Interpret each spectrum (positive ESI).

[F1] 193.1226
strong (>30%): 133.101 [C10H13+ (C2H4O2 lost)] 146.059 193.122 [C12H17O2+ precursor]
medium (5-30%): 105.071 [C8H9+ (C4H8O2 lost)] 120.079 134.105 147.963 151.092 151.111 [C10H15O+ (C2H2O lost)] 175.109
Interpretation: C12H17O2+; most likely C12H16O2 as [M+H]+. No structure assigned. Elutes at 2.2 min.
Structure candidates for C12H16O2 [M+H]+, most likely first: 8-tricyclo[5.2.1.02,6]dec-4-enyl acetate, CC(=O)OC1CC2CC1C1C=CCC21 (10%); CC(=O)OC1CC2CC1C1CC=CC21 (4%); Dimethylbenzylcarbinyl acetate, CC(=O)OC(C)(C)Cc1ccccc1 (4%); none of these (82%)

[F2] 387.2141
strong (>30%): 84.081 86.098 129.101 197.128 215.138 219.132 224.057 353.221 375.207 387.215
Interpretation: Fragments with one fitting formula: 86.098 C5H12N+, 84.081 C5H10N+. Commonly read as 86.098 (leucine or isoleucine immonium), 84.081 (lysine or pipecolate immonium), though other structures fit. No confident formula. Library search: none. Elutes at 2.2 min.

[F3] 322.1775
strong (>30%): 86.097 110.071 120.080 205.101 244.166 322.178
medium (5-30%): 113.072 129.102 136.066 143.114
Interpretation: Fragments with one fitting formula: 113.072 C5H9N2O+, 86.097 C5H12N+. Commonly read as 86.097 (leucine or isoleucine immonium), though other structures fit. No confident formula. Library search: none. Elutes at 2.2 min.

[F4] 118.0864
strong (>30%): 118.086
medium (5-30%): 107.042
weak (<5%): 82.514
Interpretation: Composition C5H12NO2+; not identified further. This scan alone may not settle the call. Elutes at 2.3 min.

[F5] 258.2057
strong (>30%): 240.196 [C14H26NO2+ (H2O lost)] 258.205 [C14H28NO3+ precursor]
medium (5-30%): 110.078 222.186 [C14H24NO+ (2 H2O lost)] 241.201
weak (<5%): 98.060 [C5H8NO+] 119.086 [C9H11+] 133.098 159.082 240.231
Interpretation: C14H28NO3+; most likely C14H27NO3 as [M+H]+. No structure assigned. Elutes at 2.4 min.

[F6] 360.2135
strong (>30%): 86.097 [C5H12N+] 132.103 [C6H14NO2+] 201.123 [C9H17N2O3+] 229.119 [C10H17N2O4+] 360.213 [C16H30N3O6+ precursor]
medium (5-30%): 120.080 [C8H10N+] 141.102 [C7H13N2O+] 203.118 228.138 [C15H18NO+] 247.130 [C10H19N2O5+]
Interpretation: C16H30N3O6+; most likely C16H29N3O6 as [M+H]+. No structure assigned. Elutes at 2.5 min.
Structure candidates for C16H29N3O6 [M+H]+, most likely first: Leu-Asp-Leu, CC(C)CC(N)C(=O)NC(CC(=O)O)C(=O)NC(CC(C)C)C(=O)O (14%); Asp-Ile-Leu, CCC(C)C(NC(=O)C(N)CC(=O)O)C(=O)NC(CC(C)C)C(=O)O (8%); Leu-Asp-Ile, CCC(C)C(NC(=O)C(CC(=O)O)NC(=O)C(N)CC(C)C)C(=O)O (7%); Asp-Ile-Ile, CCC(C)C(NC(=O)C(NC(=O)C(N)CC(=O)O)C(C)CC)C(=O)O (5%); Ile-Asp-Leu, CCC(C)C(N)C(=O)NC(CC(=O)O)C(=O)NC(CC(C)C)C(=O)O (4%); none of these (62%)

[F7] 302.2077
strong (>30%): 86.097 [C5H12N+] 143.118 [C7H15N2O+] 171.114 [C8H15N2O2+] 302.210 [C14H28N3O4+ precursor]
medium (5-30%): 132.100 144.123 172.114 207.059 281.141 300.118
Interpretation: Ion formula probably C14H28N3O4+. Elutes at 2.5 min.
Structure candidates for C14H27N3O4 [M+H]+, most likely first: Gly-Ile-Leu, CCC(C)C(NC(=O)CN)C(=O)NC(CC(C)C)C(=O)O (12%); Gly-Leu-Ile, CCC(C)C(NC(=O)C(CC(C)C)NC(=O)CN)C(=O)O (8%); Gly-Ile-Ile, CCC(C)C(NC(=O)C(NC(=O)CN)C(C)CC)C(=O)O (7%); Gly-Leu-Leu, CC(C)CC(NC(=O)C(CC(C)C)NC(=O)CN)C(=O)O (7%); CC(C)CC(N)C(=O)NCC(=O)NC(CC(C)C)C(=O)O (6%); none of these (60%)

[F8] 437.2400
strong (>30%): 86.097 [C5H12N+] 120.081 [C8H10N+] 177.104 [C10H13N2O+] 233.150 [C10H21N2O4+] 318.179 419.231 [C21H31N4O5+ (H2O lost)] 437.241 [C21H33N4O6+ precursor]
medium (5-30%): 143.116 205.094 [C6H13N4O4+] 273.156 [C11H21N4O4+]
Interpretation: Ion formula probably C21H33N4O6+. Elutes at 2.5 min.

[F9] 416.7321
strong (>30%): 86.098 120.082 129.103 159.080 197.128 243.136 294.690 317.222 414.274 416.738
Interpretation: Fragments with one fitting formula: 120.082 C8H10N+, 86.098 C5H12N+. Commonly read as 120.082 (phenylalanine immonium), 86.098 (leucine or isoleucine immonium), though other structures fit. No confident formula. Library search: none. Elutes at 2.5 min.

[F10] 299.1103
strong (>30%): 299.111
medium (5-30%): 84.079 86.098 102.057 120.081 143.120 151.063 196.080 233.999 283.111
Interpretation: Fragments with one fitting formula: 120.081 C8H10N+, 86.098 C5H12N+. Commonly read as 120.081 (phenylalanine immonium), 86.098 (leucine or isoleucine immonium), though other structures fit. No confident formula. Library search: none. Elutes at 2.5 min.

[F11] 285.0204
strong (>30%): 156.011 [C6H6NO2S+] 285.021 [C10H10ClN4O2S+ precursor]
medium (5-30%): 92.050 [C6H6N+] 108.044 [C6H6NO+] 130.018 158.008
weak (<5%): 157.013
Interpretation: [M+H]+ of C10H9ClN4O2S; best candidate, uncertain: Sulfachloropyridazine, Nc1ccc(S(=O)(=O)Nc2ccc(Cl)nn2)cc1. Likely class: Benzene and substituted derivatives. Elutes at 2.5 min.
Structure candidates for C10H9ClN4O2S [M+H]+, most likely first: Sulfachloropyridazine, Nc1ccc(S(=O)(=O)Nc2ccc(Cl)nn2)cc1 (57%); Sulfaclozine, Nc1ccc(S(=O)(=O)Nc2cncc(Cl)n2)cc1 (4%); none of these (39%)

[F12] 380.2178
strong (>30%): 86.097 [C5H12N+] 104.052 120.082 [C8H10N+] 147.114 [C6H15N2O2+] 187.148 [C14H19+] 215.138 [C10H19N2O3+]
medium (5-30%): 129.105 136.075 [C8H10NO+] 201.123 [C9H17N2O3+] 378.149
Interpretation: Ion formula probably C19H30N3O5+. Elutes at 2.6 min.
Structure candidates for C19H29N3O5 [M+H]+, most likely first: Leu-Thr-Phe, CC(C)CC(N)C(=O)NC(C(=O)NC(Cc1ccccc1)C(=O)O)C(C)O (4%); Ile-Thr-Phe, CCC(C)C(N)C(=O)NC(C(=O)NC(Cc1ccccc1)C(=O)O)C(C)O (4%); Leu-Phe-Thr, CC(C)CC(N)C(=O)NC(Cc1ccccc1)C(=O)NC(C(=O)O)C(C)O (4%); Thr-Ile-Phe, CCC(C)C(NC(=O)C(N)C(C)O)C(=O)NC(Cc1ccccc1)C(=O)O (3%); none of these (85%)

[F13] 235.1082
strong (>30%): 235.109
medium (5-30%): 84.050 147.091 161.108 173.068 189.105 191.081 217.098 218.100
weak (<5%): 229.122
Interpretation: C12H15N2O3+; most likely C12H14N2O3 as [M+H]+. No structure assigned. Elutes at 2.6 min.

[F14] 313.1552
strong (>30%): 120.081 [C8H10N+]
medium (5-30%): 86.096 [C5H12N+] 149.066 166.087 [C9H12NO2+] 251.123 267.146 313.156 [C18H21N2O3+ precursor]
weak (<5%): 121.084 242.127 267.113 [C16H15N2O2+ (C2H6O lost)]
Interpretation: Likely Phe-Phe, NC(Cc1ccccc1)C(=O)NC(Cc1ccccc1)C(=O)O or a close isomer (C18H20N2O3, [M+H]+). Likely class: Carboxylic acids and derivatives. This scan alone may not settle the call. Elutes at 2.6 min.
Structure candidates for C18H20N2O3 [M+H]+, most likely first: Phe-Phe, NC(Cc1ccccc1)C(=O)NC(Cc1ccccc1)C(=O)O (74%); none of these (26%)

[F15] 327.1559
strong (>30%): 166.056 222.112 [C12H16NO3+] 224.130 [C12H18NO3+] 250.106 [C13H16NO4+ (C2H7NO2 lost)] 264.123 [C14H18NO4+ (CH5NO2 lost)] 267.136 [C13H19N2O4+ (C2H4O2 lost)] 274.111 292.118 [C15H18NO5+ (H2O + NH3 lost)] 325.198 327.155 [C15H23N2O6+ precursor]
Interpretation: Ion formula probably C15H23N2O6+. This scan alone may not settle the call. Elutes at 2.6 min.

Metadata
Sample origin: Mus musculus
MS platform: Bruker impact HD (Q-TOF)
Study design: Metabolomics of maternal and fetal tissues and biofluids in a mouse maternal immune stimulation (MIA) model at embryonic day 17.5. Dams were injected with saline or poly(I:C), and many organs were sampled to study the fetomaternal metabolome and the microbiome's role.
Preparation in this study: Tissue and biofluid extracts analysed by LC-MS/MS on a Bruker impact HD Q-TOF.
This injection: time: embryonic day 17.5; treatment: poly(I:C) (maternal immune stimulation)
Dataset: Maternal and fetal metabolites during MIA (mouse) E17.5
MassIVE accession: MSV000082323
